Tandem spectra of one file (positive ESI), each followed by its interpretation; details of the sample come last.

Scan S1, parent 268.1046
84.0806;4 86.0968;3 119.0353;7(C5H3N4+) 136.0619;100(C5H6N5+ protonated adenine) 137.0461;62(C5H5N4O+) 138.0491;4 152.0566;6(C5H6N5O+) 268.1057;11(C10H14N5O4+ (precursor))
Interpretation: [M+H]+ of C10H13N5O4, probably Adenosine, Nc1ncnc2c1ncn2C1OC(CO)C(O)C1O. Estimated probability 0.79. Observed at 0.5 min.
Structure candidates for C10H13N5O4 [M+H]+, most likely first: Adenosine, Nc1ncnc2c1ncn2C1OC(CO)C(O)C1O 0.79 | other 0.21

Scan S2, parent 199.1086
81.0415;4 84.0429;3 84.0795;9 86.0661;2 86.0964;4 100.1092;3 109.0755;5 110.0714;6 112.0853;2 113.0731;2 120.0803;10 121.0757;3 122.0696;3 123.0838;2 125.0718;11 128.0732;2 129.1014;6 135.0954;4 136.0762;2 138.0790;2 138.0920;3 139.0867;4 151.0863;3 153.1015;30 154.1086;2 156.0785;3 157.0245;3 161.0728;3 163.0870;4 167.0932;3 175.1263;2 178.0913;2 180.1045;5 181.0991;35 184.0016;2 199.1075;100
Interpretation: The ion is C9H15N2O3+. Observed at 0.6 min.

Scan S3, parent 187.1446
82.0660;4 84.0806;49(C5H10N+) 85.0642;5(C5H9O+) 86.0960;100(C5H12N+) 87.0999;8 101.1063;5 112.0888;3 118.0855;4(C5H12NO2+ (loss of C4H7N)) 129.1041;19 130.0852;25 132.0785;5 140.1033;3 142.1246;6 144.0811;4 147.1134;36(C6H15N2O2+ (loss of C3H4)) 151.0766;4 153.0643;4 154.1002;7 157.1097;6 170.0627;4 187.1446;5(C9H19N2O2+ (precursor))
Interpretation: Likely formula C9H18N2O2 ([M+H]+, ion C9H19N2O2+). Estimated probability 0.78. Observed at 0.6 min.

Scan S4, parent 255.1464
84.0806;19(C5H10N+) 86.0972;16(C5H12N+) 95.0603;6(C5H7N2+) 100.1125;7(C6H14N+) 110.0717;15(C5H8N3+) 111.0724;6 112.0865;6(C5H10N3+) 113.0714;4 114.0894;3 116.0732;4 120.0802;6(C8H10N+) 124.1121;4(C8H14N+) 125.0709;13(C6H9N2O+) 129.1021;9(C6H13N2O+) 136.0760;9(C8H10NO+) 149.0717;5(C8H9N2O+) 152.1052;5 165.1467;3 167.0827;3 167.1187;10(C9H15N2O+ (loss of C2H4N2O2)) 168.1113;4 169.1355;17 172.1087;4 175.1189;7(C6H15N4O2+ (loss of C5H4O)) 195.1134;82(C10H15N2O2+ (loss of CH4N2O)) 196.1181;8 197.1294;29(C10H17N2O2+ (loss of CH2N2O)) 198.1309;5 238.1195;100(C11H16N3O3+ (loss of NH3)) 239.1213;11
Interpretation: Best ion formula, uncertain: C11H19N4O3+. Estimated probability 0.58. Observed at 0.6 min.

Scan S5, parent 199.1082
84.0469;2 84.0797;6 86.0960;8(C5H12N+) 94.0735;1 97.0774;1 98.0634;1 100.1125;8(C6H14N+ (loss of C3HNO3)) 109.0771;1(C6H9N2+ (loss of C3H6O3)) 110.0722;4 110.0944;2 112.0904;2 120.0797;7 122.0899;1 125.0714;8(C6H9N2O+ (loss of C3H6O2)) 128.0782;1 129.1024;4(C6H13N2O+ (loss of C3H2O2)) 131.9778;1 135.0906;1 136.9917;1 144.0447;1 144.0763;1 150.1091;2 153.1028;32(C8H13N2O+ (loss of CH2O2)) 154.1045;3 155.9730;1 156.0807;6 163.0881;3 169.1012;1 171.1121;3(C8H15N2O2+ (loss of CO)) 175.1216;4 176.9778;2 177.0728;2 180.1055;3 181.0960;25 182.1029;2 199.1080;100(C9H15N2O3+ (precursor))
Interpretation: Likely formula C9H14N2O3 ([M+H]+, ion C9H15N2O3+). A better scan would help confirm this. Estimated probability 0.74. Observed at 0.6 min.

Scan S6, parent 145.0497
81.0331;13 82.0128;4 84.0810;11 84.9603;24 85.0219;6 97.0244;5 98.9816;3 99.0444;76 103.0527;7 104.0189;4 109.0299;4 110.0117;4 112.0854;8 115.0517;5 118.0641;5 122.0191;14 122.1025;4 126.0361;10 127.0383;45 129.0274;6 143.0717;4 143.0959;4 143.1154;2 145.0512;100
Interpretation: Losses from the precursor: H2O to 127.0383, CH2O2 to 99.0444, CH2O2 + H2O to 81.0331. Observed at 0.6 min.

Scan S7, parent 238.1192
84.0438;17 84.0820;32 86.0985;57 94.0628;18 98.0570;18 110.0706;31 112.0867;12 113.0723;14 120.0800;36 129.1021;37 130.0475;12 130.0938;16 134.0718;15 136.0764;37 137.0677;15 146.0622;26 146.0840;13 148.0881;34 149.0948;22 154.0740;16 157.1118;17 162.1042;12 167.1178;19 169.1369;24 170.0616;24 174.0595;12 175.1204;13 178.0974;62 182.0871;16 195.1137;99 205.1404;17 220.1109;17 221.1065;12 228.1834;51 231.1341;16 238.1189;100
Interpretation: Losses from the precursor: HNCO to 195.1137, C2H4O2 to 178.0974. Small ions: 136.0764 C8H10NO+, 112.0867 C5H10N3+, 84.0438 C4H6NO+. Commonly read as 136.0764 (tyrosine immonium), 84.0438 (glutamate or glutamine fragment), though other structures fit. Observed at 0.6 min.

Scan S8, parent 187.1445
84.0804;29(C5H10N+) 85.0859;5 86.0960;100(C5H12N+) 87.1025;9 101.1066;4 109.0654;5(C7H9O+ (loss of C2H10N2O)) 111.0808;3 112.0803;5 117.0565;4 118.0873;4(C5H12NO2+ (loss of C4H7N)) 128.1155;4 129.1027;38(C6H13N2O+ (loss of C3H6O)) 130.0867;34(C6H12NO2+ (loss of C3H7N)) 132.0802;5 133.0863;3 142.1219;3 147.1139;59(C6H15N2O2+ (loss of C3H4)) 148.1161;8 154.1034;5 165.0603;8 168.0752;3 170.0588;7 187.1446;4(C9H19N2O2+ (precursor))
Interpretation: Likely formula C9H18N2O2 ([M+H]+, ion C9H19N2O2+). Estimated probability 0.77. Observed at 0.6 min.

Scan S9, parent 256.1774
84.0806;12(C5H10N+) 86.0967;14(C5H12N+) 98.0601;15(C5H8NO+) 99.0678;3 110.0712;6(C5H8N3+) 113.0725;3 120.0819;5(C8H10N+) 124.1118;9(C8H14N+) 125.0712;15(C6H9N2O+) 127.0856;5 136.0768;4(C8H10NO+) 152.1078;7(C9H14NO+) 156.0771;4 165.1389;8(C10H17N2+ (loss of CH5N3O2)) 167.1180;15(C9H15N2O+ (loss of C2H7N3O)) 169.1341;24(C9H17N2O+ (loss of C2H5N3O)) 170.1379;4 175.1195;3 195.1130;58(C10H15N2O2+ (loss of CH7N3)) 197.1294;52(C10H17N2O2+ (loss of CH5N3)) 198.1336;7 211.1498;3 238.1191;97 239.1204;11 239.1539;4 256.1784;100(C11H22N5O2+ (precursor))
Interpretation: Likely formula C11H21N5O2 ([M+H]+, ion C11H22N5O2+). Estimated probability 0.74. Observed at 0.6 min.
Structure candidates for C11H21N5O2 [M+H]+, most likely first: CC(C)C1NC(=O)C(CCCNC(=N)N)NC1=O (in silico) 0.17 | other 0.83

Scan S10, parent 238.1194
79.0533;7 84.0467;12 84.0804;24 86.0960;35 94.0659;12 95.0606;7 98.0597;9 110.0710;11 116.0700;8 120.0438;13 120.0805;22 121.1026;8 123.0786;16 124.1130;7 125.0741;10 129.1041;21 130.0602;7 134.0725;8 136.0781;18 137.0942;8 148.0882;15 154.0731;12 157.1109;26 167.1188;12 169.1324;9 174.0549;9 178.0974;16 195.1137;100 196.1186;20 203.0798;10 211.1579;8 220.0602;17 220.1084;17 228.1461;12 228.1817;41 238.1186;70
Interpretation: Losses from the precursor: H2O to 220.1084, HNCO to 195.1137, C2H4O2 to 178.0974. Small ions: 167.1188 C9H15N2O+, 124.1130 C8H14N+, 120.0805 C8H10N+, 116.0700 C5H10NO2+, 110.0710 C5H8N3+, 95.0606 C5H7N2+, 94.0659 C6H8N+, 86.0960 C5H12N+, 84.0804 C5H10N+. Commonly read as 120.0805 (phenylalanine immonium), 86.0960 (leucine or isoleucine immonium), 84.0804 (lysine or pipecolate immonium), though other structures fit. Observed at 0.7 min.

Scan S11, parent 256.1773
84.0794;4 86.0957;7(C5H12N+) 98.0598;14(C5H8NO+) 112.0894;3 113.0702;4 124.1120;5(C8H14N+) 125.0705;8(C6H9N2O+) 127.0861;3 129.1040;6 130.0933;3 152.1070;9(C9H14NO+) 167.1186;10(C9H15N2O+ (loss of C2H7N3O)) 169.1344;27(C9H17N2O+ (loss of C2H5N3O)) 170.1340;3 195.1125;46(C10H15N2O2+ (loss of CH7N3)) 196.1144;5 197.1287;35(C10H17N2O2+ (loss of CH5N3)) 198.1288;4 228.1818;4(C10H22N5O+ (loss of CO)) 238.1192;90 239.1197;10 239.1481;5 256.1776;100(C11H22N5O2+ (precursor))
Interpretation: Likely formula C11H21N5O2 ([M+H]+, ion C11H22N5O2+). Estimated probability 0.74. Observed at 0.7 min.
Structure candidates for C11H21N5O2 [M+H]+, most likely first: CC(C)C1NC(=O)C(CCCNC(=N)N)NC1=O (in silico) 0.17 | other 0.83

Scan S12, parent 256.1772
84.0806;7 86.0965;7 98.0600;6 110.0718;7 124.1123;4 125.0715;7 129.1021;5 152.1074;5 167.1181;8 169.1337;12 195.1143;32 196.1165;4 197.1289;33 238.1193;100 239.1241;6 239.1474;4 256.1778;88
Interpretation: Likely formula C11H21N5O2 ([M+H]+, ion C11H22N5O2+). Observed at 0.7 min.

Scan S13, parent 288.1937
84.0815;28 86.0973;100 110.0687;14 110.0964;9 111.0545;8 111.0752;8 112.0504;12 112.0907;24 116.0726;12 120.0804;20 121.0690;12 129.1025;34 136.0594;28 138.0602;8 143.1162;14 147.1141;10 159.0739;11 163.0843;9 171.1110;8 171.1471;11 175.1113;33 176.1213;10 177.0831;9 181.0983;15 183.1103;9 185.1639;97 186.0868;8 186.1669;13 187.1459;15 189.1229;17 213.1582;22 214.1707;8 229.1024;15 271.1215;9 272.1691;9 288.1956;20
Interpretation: Best ion formula, uncertain: C13H26N3O4+. A better scan would help confirm this. Observed at 0.7 min.

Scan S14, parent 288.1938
84.0810;26(C5H10N+) 85.0567;7 86.0573;7 86.0953;85 97.0285;8(C5H5O2+) 110.0732;20 112.0506;27(C4H6N3O+) 112.0885;7 114.0977;9 120.0663;9(C4H10NO3+) 127.0394;11(C6H7O3+) 127.0933;6 129.1049;10 136.0607;11(C4H10NO4+) 136.0761;18(C8H10NO+) 141.0963;8 143.1198;36 146.0735;11(C10H10O+•) 159.0795;12 166.0860;9 171.1491;22(C9H19N2O+) 175.1122;21(C12H15O+) 177.0844;8 181.1006;17 185.1660;100(C10H21N2O+) 186.1722;8 189.1211;7 191.1345;7 210.0754;6 213.1603;30(C11H21N2O2+ (loss of C2H5NO2)) 214.1608;14 243.1470;9 244.1417;6 251.1459;8 260.7926;8 273.1041;9
Interpretation: Best ion formula, uncertain: C13H26N3O4+. Estimated probability 0.73. Observed at 0.7 min.

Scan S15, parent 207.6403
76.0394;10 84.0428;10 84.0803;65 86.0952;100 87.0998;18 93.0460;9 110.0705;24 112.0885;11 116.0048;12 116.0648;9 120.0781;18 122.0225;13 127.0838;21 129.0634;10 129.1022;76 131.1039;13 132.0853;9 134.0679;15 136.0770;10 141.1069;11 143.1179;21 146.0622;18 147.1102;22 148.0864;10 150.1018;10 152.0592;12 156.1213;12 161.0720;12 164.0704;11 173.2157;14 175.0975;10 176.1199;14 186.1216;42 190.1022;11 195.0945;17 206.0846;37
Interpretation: No annotation. Observed at 0.7 min.

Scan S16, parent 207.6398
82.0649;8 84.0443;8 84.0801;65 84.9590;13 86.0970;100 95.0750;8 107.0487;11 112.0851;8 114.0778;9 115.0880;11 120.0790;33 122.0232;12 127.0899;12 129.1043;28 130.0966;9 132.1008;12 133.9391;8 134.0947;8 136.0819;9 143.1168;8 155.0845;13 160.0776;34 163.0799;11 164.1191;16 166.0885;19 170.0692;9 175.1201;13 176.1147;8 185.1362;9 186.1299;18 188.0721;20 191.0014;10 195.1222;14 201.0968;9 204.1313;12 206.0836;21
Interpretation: Not annotated. Observed at 0.7 min.

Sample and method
Species: Eggerthella lenta
Instrument: maXis
Preparation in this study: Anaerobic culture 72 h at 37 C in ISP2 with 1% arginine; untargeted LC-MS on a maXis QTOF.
Medium: ISP2 with 1% arginine
Strain: 16A
Setting: anaerobic, 37 C
Method: maXis
Time: 72 h
Dataset: UCSF E lenta cultures of 30 isolates
Tags: culture
Accession: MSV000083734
